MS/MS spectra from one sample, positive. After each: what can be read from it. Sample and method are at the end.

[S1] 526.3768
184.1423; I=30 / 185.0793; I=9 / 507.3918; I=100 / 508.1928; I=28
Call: Ion formula C26H55NO7P+; adduct and structure open. What was isolated is the M+2 isotope of that ion. Eluted at 9.0 min.

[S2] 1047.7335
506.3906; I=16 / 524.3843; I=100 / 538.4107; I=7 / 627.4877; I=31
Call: Ion formula C52H109N2O14P2+; adduct and structure open. This scan alone may not settle the call. Some main peaks are unassigned, so the spectrum may be mixed. Eluted at 9.0 min.

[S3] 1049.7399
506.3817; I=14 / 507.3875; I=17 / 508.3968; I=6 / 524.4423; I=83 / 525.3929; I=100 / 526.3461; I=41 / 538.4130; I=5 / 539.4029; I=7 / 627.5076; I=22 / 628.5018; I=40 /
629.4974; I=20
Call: Ion formula C52H109N2O14P2+; adduct and structure open. What was isolated is the M+2 isotope of that ion. Eluted at 9.0 min.

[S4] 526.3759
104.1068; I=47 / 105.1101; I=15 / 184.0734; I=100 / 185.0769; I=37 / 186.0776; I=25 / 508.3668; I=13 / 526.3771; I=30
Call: Ion formula C26H55NO7P+; adduct and structure open. What was isolated is the M+2 isotope of that ion. Eluted at 9.1 min.

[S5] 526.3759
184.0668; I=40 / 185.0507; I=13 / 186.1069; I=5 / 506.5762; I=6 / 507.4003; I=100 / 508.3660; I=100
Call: Tentative composition C26H55NO7P+. What was isolated is the M+2 isotope of that ion. Eluted at 9.1 min.

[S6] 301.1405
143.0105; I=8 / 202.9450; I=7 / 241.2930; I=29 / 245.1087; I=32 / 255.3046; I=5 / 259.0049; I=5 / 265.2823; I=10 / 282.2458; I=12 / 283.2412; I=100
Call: Ion formula C16H22NaO4+; adduct and structure open. Another ion of the same compound would help confirm this. Eluted at 9.4 min.

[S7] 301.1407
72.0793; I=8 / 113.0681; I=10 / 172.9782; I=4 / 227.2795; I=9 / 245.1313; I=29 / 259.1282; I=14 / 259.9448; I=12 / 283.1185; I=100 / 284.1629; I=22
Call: Ion formula C16H22NaO4+; adduct and structure open. Another ion of the same compound would help confirm this. Eluted at 9.6 min.

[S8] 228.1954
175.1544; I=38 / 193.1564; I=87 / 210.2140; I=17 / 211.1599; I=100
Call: Ion formula C13H26NO2+; adduct and structure open. This scan alone may not settle the call. Some main peaks are unassigned, so the spectrum may be mixed. Eluted at 9.7 min.

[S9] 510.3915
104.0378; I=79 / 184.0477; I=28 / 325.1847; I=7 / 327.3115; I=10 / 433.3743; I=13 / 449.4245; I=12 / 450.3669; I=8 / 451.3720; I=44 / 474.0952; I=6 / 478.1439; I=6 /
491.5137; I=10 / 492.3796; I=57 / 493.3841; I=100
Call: Tentative composition C26H57NO6P+. Eluted at 10.0 min.

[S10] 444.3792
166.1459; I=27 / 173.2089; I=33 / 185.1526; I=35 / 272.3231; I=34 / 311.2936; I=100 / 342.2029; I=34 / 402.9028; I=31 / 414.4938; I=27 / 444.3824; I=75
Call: Likely siloxane background ion. This scan alone may not settle the call. Eluted at 10.2 min.

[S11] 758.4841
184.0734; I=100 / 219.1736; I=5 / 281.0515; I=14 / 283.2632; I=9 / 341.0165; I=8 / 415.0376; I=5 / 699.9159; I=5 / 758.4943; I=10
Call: Formula candidates: C43H68NO10+ 0.18. Eluted at 10.4 min.

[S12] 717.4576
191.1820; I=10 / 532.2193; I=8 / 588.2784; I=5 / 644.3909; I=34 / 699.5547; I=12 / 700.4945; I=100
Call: Tentative composition C42H61N4O6+. This scan alone may not settle the call. Some main peaks are unassigned, so the spectrum may be mixed. Eluted at 10.5 min.

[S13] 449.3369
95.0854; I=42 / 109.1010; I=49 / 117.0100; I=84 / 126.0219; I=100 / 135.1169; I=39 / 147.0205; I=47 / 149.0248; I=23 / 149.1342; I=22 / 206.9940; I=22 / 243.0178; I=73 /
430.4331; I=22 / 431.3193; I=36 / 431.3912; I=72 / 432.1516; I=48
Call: Tentative composition C26H45N2O4+. Eluted at 10.5 min.

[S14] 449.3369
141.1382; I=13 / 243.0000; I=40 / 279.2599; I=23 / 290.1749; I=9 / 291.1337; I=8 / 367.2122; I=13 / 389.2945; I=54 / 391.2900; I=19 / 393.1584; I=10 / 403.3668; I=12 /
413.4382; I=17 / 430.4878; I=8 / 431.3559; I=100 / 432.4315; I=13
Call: Tentative composition C26H45N2O4+. This scan alone may not settle the call. Some main peaks are unassigned, so the spectrum may be mixed. Eluted at 10.6 min.

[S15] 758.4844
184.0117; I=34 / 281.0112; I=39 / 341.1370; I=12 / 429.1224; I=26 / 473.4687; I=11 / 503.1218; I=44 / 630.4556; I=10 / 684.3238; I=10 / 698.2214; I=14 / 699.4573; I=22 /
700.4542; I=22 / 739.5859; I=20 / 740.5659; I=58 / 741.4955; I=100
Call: Tentative composition C44H64N5O6+. Another ion of the same compound would help confirm this. Eluted at 10.6 min.

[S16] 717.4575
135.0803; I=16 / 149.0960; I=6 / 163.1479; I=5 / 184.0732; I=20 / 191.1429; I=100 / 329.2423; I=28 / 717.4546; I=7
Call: [M+NH4]+ of C42H57N3O6, probably Antioxidant TH-1790, Cc1cc(C(C)(C)C)c(O)c(C)c1Cn1c(=O)n(Cc2c(C)cc(C(C)(C)C)c(O)c2C)c(=O)n(Cc2c(C)cc(C(C)(C)C)c(O)c2C)c1=O. This scan alone may not settle the call. Eluted at 10.6 min.
Chance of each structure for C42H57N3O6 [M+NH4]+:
- Antioxidant TH-1790, Cc1cc(C(C)(C)C)c(O)c(C)c1Cn1c(=O)n(Cc2c(C)cc(C(C)(C)C)c(O)c2C)c(=O)n(Cc2c(C)cc(C(C)(C)C)c(O)c2C)c1=O, p=0.76
- none of these, p=0.24
Peak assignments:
- 135.0803: C9H11O+
- 149.0960: C10H13O+
- 163.1479: C12H19+
- 184.0732: C9H12O4+•
- 191.1429: C13H19O+
- 329.2423: C17H33N2O4+
- 717.4546: precursor

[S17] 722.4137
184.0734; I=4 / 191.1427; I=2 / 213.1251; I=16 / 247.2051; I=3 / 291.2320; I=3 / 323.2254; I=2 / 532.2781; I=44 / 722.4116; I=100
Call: Tentatively Antioxidant TH-1790, Cc1cc(C(C)(C)C)c(O)c(C)c1Cn1c(=O)n(Cc2c(C)cc(C(C)(C)C)c(O)c2C)c(=O)n(Cc2c(C)cc(C(C)(C)C)c(O)c2C)c1=O (C42H57N3O6, [M+Na]+). Class: Benzene and substituted derivatives. Eluted at 10.6 min.
Chance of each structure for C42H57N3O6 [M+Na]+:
- Antioxidant TH-1790, Cc1cc(C(C)(C)C)c(O)c(C)c1Cn1c(=O)n(Cc2c(C)cc(C(C)(C)C)c(O)c2C)c(=O)n(Cc2c(C)cc(C(C)(C)C)c(O)c2C)c1=O, p=0.55
- CCc1cc(Cn2c(=O)n(Cc3cc(CC)c(O)c(C(C)(C)C)c3)c(=O)n(Cc3cc(CC)c(O)c(C(C)(C)C)c3)c2=O)cc(C(C)(C)C)c1O, p=0.04
- CC(C)c1cc(Cn2c(=O)n(Cc3cc(C(C)C)c(O)c(C(C)C)c3)c(=O)n(Cc3cc(C(C)C)c(O)c(C(C)C)c3)c2=O)cc(C(C)C)c1O, p=0.04
- none of these, p=0.37
Peak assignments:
- 184.0734: C10H11NNaO+
- 191.1427: C13H19O+
- 213.1251: C13H18NaO+
- 247.2051: C17H27O+
- 291.2320: C19H31O2+
- 722.4116: precursor

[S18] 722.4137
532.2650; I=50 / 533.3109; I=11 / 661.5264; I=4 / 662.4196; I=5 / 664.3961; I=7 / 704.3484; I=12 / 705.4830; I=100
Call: Tentative composition C42H57N3NaO6+. This scan alone may not settle the call. Eluted at 10.7 min.

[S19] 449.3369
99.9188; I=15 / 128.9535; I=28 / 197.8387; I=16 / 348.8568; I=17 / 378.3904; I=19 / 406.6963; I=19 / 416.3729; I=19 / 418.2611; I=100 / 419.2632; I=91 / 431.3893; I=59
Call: Tentative composition C26H45N2O4+. This scan alone may not settle the call. Eluted at 10.8 min.

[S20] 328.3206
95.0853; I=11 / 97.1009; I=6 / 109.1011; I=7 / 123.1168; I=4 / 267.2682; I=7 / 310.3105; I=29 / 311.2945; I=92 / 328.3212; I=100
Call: Likely NAE 18:0, CCCCCCCCCCCCCCCCCC(=O)NCCO or a close isomer (C20H41NO2, [M+H]+). Class: Organonitrogen compounds. Eluted at 10.9 min.
Chance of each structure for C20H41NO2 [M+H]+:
- NAE 18:0, CCCCCCCCCCCCCCCCCC(=O)NCCO, p=0.70
- none of these, p=0.30
Peak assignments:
- 95.0853: C7H11+
- 97.1009: C7H13+
- 109.1011: C8H13+
- 123.1168: C9H15+
- 267.2682: C18H35O+ (loss of C2H7NO)
- 310.3105: C20H40NO+ (loss of H2O)
- 311.2945: C20H39O2+ (loss of NH3)
- 328.3212: precursor

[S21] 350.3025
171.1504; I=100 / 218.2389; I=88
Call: Tentative composition C20H41NNaO2+. Another ion of the same compound would help confirm this. Eluted at 10.9 min.

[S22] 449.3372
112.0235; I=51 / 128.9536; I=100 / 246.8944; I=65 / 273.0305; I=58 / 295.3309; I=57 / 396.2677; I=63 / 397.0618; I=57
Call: Tentative composition C26H45N2O4+. This scan alone may not settle the call. Eluted at 11.0 min.

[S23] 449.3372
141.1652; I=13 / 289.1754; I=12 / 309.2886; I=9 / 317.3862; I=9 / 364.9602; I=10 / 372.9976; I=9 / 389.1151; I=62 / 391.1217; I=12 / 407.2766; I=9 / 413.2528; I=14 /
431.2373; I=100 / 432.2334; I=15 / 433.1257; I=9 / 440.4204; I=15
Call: Tentative composition C26H45N2O4+. This scan alone may not settle the call. Some main peaks are unassigned, so the spectrum may be mixed. Eluted at 11.0 min.

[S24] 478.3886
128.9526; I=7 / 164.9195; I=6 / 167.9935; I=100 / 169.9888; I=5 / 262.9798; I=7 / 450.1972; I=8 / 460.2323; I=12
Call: Tentative composition C29H52NO4+. This scan alone may not settle the call. Some main peaks are unassigned, so the spectrum may be mixed. Eluted at 11.1 min.

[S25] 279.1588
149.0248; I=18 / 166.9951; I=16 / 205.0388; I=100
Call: Tentative composition C16H23O4+. Some main peaks are unassigned, so the spectrum may be mixed. Eluted at 11.3 min.

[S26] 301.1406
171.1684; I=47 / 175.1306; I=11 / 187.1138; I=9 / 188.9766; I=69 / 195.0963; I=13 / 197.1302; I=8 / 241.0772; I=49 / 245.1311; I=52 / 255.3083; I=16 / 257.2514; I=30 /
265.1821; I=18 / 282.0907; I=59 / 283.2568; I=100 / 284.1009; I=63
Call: Tentative composition C16H22NaO4+. This scan alone may not settle the call. Eluted at 11.3 min.

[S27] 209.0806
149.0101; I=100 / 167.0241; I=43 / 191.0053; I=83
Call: Tentative composition C11H13O4+. This scan alone may not settle the call. Some main peaks are unassigned, so the spectrum may be mixed. Eluted at 11.3 min.

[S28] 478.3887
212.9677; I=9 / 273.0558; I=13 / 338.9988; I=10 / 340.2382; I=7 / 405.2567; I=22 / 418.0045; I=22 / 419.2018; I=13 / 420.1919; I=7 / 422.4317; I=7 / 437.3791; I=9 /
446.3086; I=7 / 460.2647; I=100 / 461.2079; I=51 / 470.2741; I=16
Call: Tentative composition C29H52NO4+. This scan alone may not settle the call. Some main peaks are unassigned, so the spectrum may be mixed. Eluted at 11.3 min.

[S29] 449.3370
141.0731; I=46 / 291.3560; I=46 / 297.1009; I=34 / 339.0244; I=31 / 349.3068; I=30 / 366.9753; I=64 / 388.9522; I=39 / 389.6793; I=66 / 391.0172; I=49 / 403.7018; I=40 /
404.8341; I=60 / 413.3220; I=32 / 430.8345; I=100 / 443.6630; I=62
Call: Tentative composition C26H45N2O4+. This scan alone may not settle the call. Some main peaks are unassigned, so the spectrum may be mixed. Eluted at 11.4 min.

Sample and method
MS platform: LTQ Velos ETD
Run type: pooled QC
Method: LC-MS/MS lipidomics positive mode
Dataset: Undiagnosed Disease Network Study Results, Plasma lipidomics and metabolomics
